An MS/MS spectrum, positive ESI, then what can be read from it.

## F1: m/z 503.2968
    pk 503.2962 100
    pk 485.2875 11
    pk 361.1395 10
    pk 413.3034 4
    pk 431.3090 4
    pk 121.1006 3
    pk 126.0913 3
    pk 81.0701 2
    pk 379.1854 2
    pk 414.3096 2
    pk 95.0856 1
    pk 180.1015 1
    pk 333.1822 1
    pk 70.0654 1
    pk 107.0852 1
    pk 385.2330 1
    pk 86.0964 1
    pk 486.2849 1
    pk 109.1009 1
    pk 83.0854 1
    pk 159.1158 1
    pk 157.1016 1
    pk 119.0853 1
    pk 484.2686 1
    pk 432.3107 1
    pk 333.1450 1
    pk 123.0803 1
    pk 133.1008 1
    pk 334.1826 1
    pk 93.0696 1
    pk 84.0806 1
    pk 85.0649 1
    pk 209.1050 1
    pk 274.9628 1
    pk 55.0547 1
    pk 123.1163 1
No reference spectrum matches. Formula: undetermined. Precursor loses H2O to 485.2875. By mass alone: 157.1016 C12H13+, 133.1008 C10H13+, 126.0913 C7H12NO+, 123.1163 C9H15+, 121.1006 C9H13+, 119.0853 C9H11+, 109.1009 C8H13+, 107.0852 C8H11+, 95.0856 C7H11+, 93.0696 C7H9+, 86.0964 C5H12N+, 85.0649 C5H9O+, 84.0806 C5H10N+, 83.0854 C6H11+, 81.0701 C6H9+, 70.0654 C4H8N+, 55.0547 C4H7+. Eluted at 3.7 min.

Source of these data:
Species: Rattus norvegicus
Acquired on: maXis
Material: feces
Method: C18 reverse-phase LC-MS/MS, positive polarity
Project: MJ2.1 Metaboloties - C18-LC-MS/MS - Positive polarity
